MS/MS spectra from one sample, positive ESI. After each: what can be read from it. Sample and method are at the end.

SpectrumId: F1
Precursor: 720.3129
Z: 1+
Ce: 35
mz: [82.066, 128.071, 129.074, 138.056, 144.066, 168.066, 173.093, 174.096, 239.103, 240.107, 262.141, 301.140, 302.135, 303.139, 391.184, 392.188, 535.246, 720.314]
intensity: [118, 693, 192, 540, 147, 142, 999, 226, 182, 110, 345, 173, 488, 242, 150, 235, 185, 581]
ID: C29H47N6O15+; most likely C29H46N6O15 as [M+H]+. No structure assigned. The selected precursor is its M+1 isotope peak. Estimated probability 0.77. It comes off at 6.1 min.

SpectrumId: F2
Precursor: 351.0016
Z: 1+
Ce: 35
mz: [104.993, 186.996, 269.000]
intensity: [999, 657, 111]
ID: Likely salt cluster ion: C8H12O8Na5+. Estimated probability 0.97. It comes off at 7.5 min.

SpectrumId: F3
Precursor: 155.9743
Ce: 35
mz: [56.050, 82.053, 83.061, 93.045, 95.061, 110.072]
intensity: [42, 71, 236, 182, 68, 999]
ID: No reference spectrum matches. No confident formula. The spectrum may be mixed. It comes off at 6.5 min.

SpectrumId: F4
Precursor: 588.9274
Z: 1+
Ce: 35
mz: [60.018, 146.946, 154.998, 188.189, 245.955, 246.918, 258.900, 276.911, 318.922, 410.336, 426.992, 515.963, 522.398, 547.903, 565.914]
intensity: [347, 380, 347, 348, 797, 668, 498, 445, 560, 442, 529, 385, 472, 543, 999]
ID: Likely inorganic or metal-containing ion. Estimated probability 0.65. It comes off at 6.2 min.

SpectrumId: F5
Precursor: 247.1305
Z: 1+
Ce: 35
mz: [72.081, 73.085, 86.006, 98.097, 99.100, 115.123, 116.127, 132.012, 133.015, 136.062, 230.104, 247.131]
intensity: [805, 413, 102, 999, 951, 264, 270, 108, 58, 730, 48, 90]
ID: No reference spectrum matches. No confident formula. It comes off at 6.5 min.

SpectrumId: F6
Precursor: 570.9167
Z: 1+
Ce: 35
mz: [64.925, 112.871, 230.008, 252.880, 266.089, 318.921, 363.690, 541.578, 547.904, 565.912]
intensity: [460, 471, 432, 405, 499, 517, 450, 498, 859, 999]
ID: Likely inorganic or metal-containing ion. Estimated probability 0.65. It comes off at 6.2 min.

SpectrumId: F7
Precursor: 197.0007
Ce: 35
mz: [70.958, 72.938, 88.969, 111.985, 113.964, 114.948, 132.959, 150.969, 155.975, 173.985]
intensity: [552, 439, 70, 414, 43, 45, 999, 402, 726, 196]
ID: Likely inorganic or metal-containing ion. Estimated probability 0.80. It comes off at 6.8 min.

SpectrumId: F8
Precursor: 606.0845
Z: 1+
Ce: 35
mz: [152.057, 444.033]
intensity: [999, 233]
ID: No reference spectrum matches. No confident formula. Precursor loses C6H10O5 to 444.033. It comes off at 6.3 min.

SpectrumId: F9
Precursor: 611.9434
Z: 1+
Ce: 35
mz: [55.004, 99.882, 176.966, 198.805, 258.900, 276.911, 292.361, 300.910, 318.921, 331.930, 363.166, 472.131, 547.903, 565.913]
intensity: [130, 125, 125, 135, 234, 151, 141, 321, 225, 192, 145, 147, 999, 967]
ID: Likely inorganic or metal-containing ion. Estimated probability 0.80. It comes off at 6.2 min.

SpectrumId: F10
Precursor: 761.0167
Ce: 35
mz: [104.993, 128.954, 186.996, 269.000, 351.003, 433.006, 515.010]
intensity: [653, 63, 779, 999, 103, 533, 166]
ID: Likely salt cluster ion: C18H27O18Na10+. Estimated probability 0.63. It comes off at 7.7 min.

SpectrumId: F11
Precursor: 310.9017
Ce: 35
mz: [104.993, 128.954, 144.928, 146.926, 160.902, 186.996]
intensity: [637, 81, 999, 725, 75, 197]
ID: Likely inorganic or metal-containing ion. A better scan would help confirm this. Estimated probability 0.78. The spectrum may be mixed. It comes off at 7.0 min.

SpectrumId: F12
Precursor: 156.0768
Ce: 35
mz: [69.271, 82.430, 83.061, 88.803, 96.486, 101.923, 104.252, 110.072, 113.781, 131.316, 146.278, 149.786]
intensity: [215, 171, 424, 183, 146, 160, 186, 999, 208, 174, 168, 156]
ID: C6H10N3O2+; most likely C6H9N3O2 as [M+H]+. No structure assigned. Much of the strong signal is not assigned to this ion. The spectrum may be mixed. It comes off at 6.9 min.

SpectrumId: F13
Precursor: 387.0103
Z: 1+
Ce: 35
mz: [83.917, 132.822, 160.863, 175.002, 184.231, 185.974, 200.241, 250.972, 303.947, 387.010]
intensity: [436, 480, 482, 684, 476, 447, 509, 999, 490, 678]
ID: Tentatively Inosine-5'-monophosphate, O=c1nc[nH]c2c1ncn2C1OC(COP(=O)(O)O)C(O)C1O (C10H13N4O8P, [M+K]+). It comes off at 6.3 min.

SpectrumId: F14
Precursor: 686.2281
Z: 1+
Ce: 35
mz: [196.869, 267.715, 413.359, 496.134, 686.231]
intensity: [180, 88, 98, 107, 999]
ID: Best ion formula, uncertain: C26H41KN5O14+. This ion alone may not settle the call. It comes off at 6.1 min.

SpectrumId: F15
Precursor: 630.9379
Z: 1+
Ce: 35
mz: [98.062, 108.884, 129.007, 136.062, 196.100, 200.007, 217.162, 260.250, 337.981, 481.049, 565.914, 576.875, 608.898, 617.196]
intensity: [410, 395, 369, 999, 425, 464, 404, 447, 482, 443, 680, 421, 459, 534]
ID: Likely inorganic or metal-containing ion. A better scan would help confirm this. Estimated probability 0.78. It comes off at 6.2 min.

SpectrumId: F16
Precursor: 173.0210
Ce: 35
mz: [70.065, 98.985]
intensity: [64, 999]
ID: Tentatively Glycerol 3-phosphate, O=P(O)(O)OCC(O)CO (C3H9O6P, [M+H]+). Estimated probability 0.52. It comes off at 6.3 min.
Peak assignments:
98.985 = H4O4P+
Chance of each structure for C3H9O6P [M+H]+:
Glycerol 3-phosphate, O=P(O)(O)OCC(O)CO 52%
Glycerol 2-phosphate, O=P(O)(O)OC(CO)CO 13%
not listed 35%

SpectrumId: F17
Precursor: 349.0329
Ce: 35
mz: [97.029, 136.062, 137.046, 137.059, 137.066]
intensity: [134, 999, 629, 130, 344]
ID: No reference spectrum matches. No confident formula. The spectrum may be mixed. It comes off at 6.2 min.

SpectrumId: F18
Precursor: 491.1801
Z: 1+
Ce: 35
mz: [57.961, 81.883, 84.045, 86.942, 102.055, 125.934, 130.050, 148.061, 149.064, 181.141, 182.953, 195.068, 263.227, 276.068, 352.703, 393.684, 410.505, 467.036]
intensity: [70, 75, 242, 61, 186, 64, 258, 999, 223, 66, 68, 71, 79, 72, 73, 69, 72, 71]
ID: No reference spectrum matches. No confident formula. It comes off at 6.2 min.

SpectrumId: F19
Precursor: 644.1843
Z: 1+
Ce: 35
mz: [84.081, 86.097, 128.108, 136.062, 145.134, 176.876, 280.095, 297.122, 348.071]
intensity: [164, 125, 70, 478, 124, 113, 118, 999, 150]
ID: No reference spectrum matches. No confident formula. It comes off at 6.9 min.

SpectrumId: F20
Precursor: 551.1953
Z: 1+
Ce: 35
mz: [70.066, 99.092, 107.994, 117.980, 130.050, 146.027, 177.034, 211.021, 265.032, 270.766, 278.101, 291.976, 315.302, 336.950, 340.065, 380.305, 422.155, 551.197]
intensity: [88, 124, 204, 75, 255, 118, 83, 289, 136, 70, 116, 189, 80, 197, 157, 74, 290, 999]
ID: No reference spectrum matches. No confident formula. Precursor loses C5H7NO3 to 422.155. It comes off at 6.4 min.

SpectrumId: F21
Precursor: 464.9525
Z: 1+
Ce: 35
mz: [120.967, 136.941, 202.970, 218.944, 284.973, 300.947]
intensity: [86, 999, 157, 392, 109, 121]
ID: Likely inorganic or metal-containing ion. Estimated probability 0.80. It comes off at 7.1 min.

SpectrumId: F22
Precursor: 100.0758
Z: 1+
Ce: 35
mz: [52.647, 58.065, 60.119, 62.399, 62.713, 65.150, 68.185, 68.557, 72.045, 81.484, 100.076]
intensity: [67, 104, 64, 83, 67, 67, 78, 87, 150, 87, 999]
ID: Composition C5H10NO+; not identified further. May be an in-source fragment. It comes off at 6.6 min.

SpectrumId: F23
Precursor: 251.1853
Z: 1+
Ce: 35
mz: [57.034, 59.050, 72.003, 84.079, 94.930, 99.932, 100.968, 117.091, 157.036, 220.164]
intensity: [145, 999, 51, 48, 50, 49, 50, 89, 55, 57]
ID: Tentatively Tetrapropylene glycol, CC(O)COC(C)COC(C)COC(C)CO or a related isomer (C12H26O5, [M+H]+). Likely class: Organooxygen compounds. Estimated probability 0.51. It comes off at 6.7 min.
Peak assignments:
117.091 = C6H13O2+
59.050 = C3H7O+
57.034 = C3H5O+
Chance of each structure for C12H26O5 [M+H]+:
Tetrapropylene glycol, CC(O)COC(C)COC(C)COC(C)CO 38%
CC(O)COCC(C)OC(C)COCC(C)O 7%
1-[2-[2-(2-hydroxypropoxy)propoxy]propoxy]propan-2-ol, CC(O)COCC(C)OCC(C)OCC(C)O 6%
3-[3-[3-(3-hydroxypropoxy)propoxy]propoxy]propan-1-ol, OCCCOCCCOCCCOCCCO 4%
not listed 45%

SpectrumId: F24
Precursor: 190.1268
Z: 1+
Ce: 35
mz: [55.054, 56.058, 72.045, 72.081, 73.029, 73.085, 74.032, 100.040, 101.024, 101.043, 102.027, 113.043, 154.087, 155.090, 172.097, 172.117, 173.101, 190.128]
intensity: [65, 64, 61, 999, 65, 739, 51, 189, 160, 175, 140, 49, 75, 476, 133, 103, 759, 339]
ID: Composition C8H17N2O3+; not identified further. The selected precursor is its M+1 isotope peak. It comes off at 6.4 min.

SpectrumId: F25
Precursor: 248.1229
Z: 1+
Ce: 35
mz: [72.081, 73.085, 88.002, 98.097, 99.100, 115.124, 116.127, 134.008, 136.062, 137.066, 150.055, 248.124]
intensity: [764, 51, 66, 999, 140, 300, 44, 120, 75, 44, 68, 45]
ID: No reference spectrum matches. No confident formula. It comes off at 6.5 min.

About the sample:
Species: Vibrio cholerae
MS platform: Thermo Fusion Orbitrap
Study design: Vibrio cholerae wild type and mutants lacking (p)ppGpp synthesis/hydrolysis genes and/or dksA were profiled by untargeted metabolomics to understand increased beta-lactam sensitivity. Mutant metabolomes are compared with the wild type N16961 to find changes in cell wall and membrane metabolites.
Strain: N16961 background
Method: hilic pos
Material: bacterial cells
Sample: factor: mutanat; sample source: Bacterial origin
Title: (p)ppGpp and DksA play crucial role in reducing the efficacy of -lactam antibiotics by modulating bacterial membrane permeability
